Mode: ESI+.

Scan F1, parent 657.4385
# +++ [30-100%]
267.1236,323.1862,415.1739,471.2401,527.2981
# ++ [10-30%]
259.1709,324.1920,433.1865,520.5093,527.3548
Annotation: Tentative composition C39H61O8+. Confidence 0.57. Eluted at 517 s.
Ranked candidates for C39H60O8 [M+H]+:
- CC(C)(C)c1cc(CCC(=O)OCC(CO)(CO)COC(=O)CCc2cc(C(C)(C)C)c(O)c(C(C)(C)C)c2)cc(C(C)(C)C)c1O, p=38%
- not listed, p=62%
Annotated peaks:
- 527.2981 C31H43O7+
- 471.2401 C27H35O7+
- 433.1865 C23H29O8+
- 415.1739 C23H27O7+
- 323.1862 C18H27O5+
- 267.1236 C14H19O5+

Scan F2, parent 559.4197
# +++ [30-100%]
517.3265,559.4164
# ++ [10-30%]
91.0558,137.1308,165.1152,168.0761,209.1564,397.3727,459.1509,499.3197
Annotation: Low-mass fragments fit 168.0761 C7H10N3O2+. Formula: undetermined. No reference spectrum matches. Eluted at 540 s.

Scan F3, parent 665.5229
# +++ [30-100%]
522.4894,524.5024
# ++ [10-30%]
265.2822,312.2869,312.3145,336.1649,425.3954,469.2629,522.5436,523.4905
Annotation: A weak lead: PE-Cer 33:0;O3, C35H73N2O7P, [M+H]+. Confidence 0.57. Eluted at 579 s.
Annotated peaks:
- 524.5024 C33H66NO3+
- 522.4894 C33H64NO3+

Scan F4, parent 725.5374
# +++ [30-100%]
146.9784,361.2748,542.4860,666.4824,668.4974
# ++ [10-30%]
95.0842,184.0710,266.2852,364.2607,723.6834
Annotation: Formula: undetermined. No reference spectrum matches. Eluted at 587 s.

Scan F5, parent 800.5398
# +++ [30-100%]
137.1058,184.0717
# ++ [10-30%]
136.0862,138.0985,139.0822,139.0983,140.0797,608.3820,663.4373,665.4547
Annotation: Tentative composition C43H79NO10P+. A better scan would help confirm this. Eluted at 673 s.

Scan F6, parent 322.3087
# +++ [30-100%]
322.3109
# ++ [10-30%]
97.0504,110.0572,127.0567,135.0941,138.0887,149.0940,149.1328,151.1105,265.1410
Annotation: Low-mass fragments fit 149.1328 C11H17+, 97.0504 C3H5N4+. Formula: undetermined. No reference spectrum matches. Eluted at 674 s.

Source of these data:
Study organism: Pseudomonas aeruginosa group
Instrument: maXis
Study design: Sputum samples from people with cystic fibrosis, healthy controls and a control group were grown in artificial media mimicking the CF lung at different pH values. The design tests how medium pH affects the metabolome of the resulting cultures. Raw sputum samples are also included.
Material: sputum culture in artificial CF medium
Setting: pH 6
Health: cystic fibrosis
Study: WinCF pH Experiments
